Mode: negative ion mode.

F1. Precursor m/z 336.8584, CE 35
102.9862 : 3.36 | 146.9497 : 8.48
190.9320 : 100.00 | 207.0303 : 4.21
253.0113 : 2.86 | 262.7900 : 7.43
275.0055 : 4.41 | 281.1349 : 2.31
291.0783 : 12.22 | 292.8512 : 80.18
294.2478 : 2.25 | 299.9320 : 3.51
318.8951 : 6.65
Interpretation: Likely inorganic or metal-containing ion. Estimated probability 0.80. RT 7.4 min.

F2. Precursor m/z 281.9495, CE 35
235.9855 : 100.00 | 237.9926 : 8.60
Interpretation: Likely inorganic or metal-containing ion. Estimated probability 0.65. RT 7.4 min.

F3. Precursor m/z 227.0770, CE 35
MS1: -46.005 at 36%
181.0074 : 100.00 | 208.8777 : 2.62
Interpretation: The ion is C7H15O8-. A better scan would help confirm this. Some main peaks are unassigned, so the spectrum may be mixed. RT 7.5 min.

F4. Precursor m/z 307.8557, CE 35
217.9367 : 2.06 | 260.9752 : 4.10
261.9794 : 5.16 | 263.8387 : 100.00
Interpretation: Likely inorganic or metal-containing ion. Estimated probability 0.65. RT 7.5 min.

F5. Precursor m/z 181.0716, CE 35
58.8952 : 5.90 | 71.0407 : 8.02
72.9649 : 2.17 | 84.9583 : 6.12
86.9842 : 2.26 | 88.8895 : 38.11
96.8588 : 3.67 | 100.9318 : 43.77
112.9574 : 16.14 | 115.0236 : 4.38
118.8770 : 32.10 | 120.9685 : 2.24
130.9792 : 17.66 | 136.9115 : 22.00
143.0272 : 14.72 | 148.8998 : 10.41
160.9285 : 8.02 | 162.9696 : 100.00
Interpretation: Tentative composition C6H13O6-. Some main peaks are unassigned, so the spectrum may be mixed. The spectrum may be mixed. RT 7.5 min.

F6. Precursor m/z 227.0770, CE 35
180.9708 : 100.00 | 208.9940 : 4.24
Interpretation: The ion is C7H15O8-. A better scan would help confirm this. Some main peaks are unassigned, so the spectrum may be mixed. The spectrum may be mixed. RT 7.6 min.

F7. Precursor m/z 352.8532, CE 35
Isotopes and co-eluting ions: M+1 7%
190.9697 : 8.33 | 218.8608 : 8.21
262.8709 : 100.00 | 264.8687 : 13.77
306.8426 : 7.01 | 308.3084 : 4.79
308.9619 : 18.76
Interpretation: Likely inorganic or metal-containing ion. Estimated probability 0.65. RT 7.6 min.

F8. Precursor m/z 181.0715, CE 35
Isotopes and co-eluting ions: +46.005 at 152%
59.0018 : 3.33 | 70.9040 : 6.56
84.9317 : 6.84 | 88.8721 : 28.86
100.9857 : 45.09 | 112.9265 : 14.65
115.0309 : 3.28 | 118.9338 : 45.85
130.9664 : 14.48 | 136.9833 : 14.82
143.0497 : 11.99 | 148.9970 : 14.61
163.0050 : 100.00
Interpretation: Tentative composition C6H13O6-. Some main peaks are unassigned, so the spectrum may be mixed. RT 7.6 min.

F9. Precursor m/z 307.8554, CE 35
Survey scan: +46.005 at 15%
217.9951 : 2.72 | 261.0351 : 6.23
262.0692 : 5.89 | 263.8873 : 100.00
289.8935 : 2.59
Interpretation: Likely inorganic or metal-containing ion. A better scan would help confirm this. Estimated probability 0.78. RT 7.6 min.

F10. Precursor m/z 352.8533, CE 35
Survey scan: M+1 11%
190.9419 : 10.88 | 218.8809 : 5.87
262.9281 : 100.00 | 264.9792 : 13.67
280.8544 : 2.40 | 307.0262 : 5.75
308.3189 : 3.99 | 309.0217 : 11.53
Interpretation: Likely inorganic or metal-containing ion. A better scan would help confirm this. Estimated probability 0.78. RT 7.6 min.

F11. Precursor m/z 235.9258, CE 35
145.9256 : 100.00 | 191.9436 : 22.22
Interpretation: Likely inorganic or metal-containing ion. A better scan would help confirm this. Estimated probability 0.78. RT 7.7 min.

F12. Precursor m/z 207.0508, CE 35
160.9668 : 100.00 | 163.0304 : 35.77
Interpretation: Tentative composition C7H11O7-. A better scan would help confirm this. Some main peaks are unassigned, so the spectrum may be mixed. The spectrum may be mixed. RT 7.7 min.

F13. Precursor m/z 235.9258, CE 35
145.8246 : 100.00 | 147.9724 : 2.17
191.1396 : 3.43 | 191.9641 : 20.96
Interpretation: Likely inorganic or metal-containing ion. Estimated probability 0.65. RT 7.7 min.

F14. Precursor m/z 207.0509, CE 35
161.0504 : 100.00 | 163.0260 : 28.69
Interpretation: Tentative composition C7H11O7-. Some main peaks are unassigned, so the spectrum may be mixed. RT 7.7 min.

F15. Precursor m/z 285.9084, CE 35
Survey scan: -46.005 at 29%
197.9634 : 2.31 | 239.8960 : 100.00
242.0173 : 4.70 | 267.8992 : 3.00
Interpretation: Likely inorganic or metal-containing ion. Estimated probability 0.65. RT 7.7 min.

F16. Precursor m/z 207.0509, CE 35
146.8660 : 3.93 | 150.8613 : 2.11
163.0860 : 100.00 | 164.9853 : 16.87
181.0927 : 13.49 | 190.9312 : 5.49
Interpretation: Tentative composition C7H11O7-. Some main peaks are unassigned, so the spectrum may be mixed. RT 7.7 min.

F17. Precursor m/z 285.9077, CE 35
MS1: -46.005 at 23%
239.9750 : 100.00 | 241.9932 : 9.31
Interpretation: Likely inorganic or metal-containing ion. Estimated probability 0.65. RT 7.8 min.

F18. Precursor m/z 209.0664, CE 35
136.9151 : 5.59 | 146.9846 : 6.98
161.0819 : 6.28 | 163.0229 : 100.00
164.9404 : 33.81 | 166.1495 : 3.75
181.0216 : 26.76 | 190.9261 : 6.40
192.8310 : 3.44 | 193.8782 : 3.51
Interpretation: Tentative composition C7H13O7-. A better scan would help confirm this. Some main peaks are unassigned, so the spectrum may be mixed. RT 7.9 min.

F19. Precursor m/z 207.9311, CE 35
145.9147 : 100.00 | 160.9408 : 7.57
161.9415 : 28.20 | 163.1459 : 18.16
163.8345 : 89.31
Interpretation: Likely inorganic or metal-containing ion. Estimated probability 0.65. RT 7.9 min.

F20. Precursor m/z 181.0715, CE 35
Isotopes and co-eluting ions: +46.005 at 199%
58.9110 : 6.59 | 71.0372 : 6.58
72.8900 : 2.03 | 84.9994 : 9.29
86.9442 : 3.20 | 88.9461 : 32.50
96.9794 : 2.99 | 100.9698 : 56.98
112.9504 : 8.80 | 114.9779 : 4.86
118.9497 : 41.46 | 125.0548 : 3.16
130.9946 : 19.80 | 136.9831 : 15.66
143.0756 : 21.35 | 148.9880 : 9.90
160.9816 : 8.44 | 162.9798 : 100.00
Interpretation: Tentative composition C6H13O6-. A better scan would help confirm this. Some main peaks are unassigned, so the spectrum may be mixed. RT 7.9 min.

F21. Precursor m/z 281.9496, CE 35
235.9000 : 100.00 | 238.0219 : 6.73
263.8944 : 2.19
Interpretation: Likely inorganic or metal-containing ion. Estimated probability 0.65. RT 8.0 min.

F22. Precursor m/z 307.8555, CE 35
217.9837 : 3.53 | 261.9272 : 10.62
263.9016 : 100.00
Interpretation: Likely inorganic or metal-containing ion. Estimated probability 0.65. RT 8.0 min.

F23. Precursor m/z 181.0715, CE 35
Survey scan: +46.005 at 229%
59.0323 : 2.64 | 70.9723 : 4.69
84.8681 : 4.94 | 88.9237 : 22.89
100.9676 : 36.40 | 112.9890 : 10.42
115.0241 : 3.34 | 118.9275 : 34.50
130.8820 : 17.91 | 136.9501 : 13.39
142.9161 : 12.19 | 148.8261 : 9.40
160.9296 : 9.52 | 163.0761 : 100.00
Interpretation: Tentative composition C6H13O6-. Some main peaks are unassigned, so the spectrum may be mixed. RT 8.0 min.

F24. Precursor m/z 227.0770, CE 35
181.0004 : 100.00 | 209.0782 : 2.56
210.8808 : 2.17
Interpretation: Tentative composition C7H15O8-. Another ion of the same compound would help confirm this. Some main peaks are unassigned, so the spectrum may be mixed. The spectrum may be mixed. RT 8.0 min.

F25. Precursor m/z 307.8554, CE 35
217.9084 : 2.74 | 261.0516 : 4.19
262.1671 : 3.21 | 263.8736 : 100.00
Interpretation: Likely inorganic or metal-containing ion. Estimated probability 0.65. RT 8.1 min.

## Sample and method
Listed for the study as a whole: Petroselinum crispum, blank sample
MS platform: LTQ-FT (Thermo Fisher Scientific)
Sample: organism: Petroselinum crispum; cultivar: Paramount; treatment: cultivation shelf grown
Data set: LC-MS analysis of parsley
Repository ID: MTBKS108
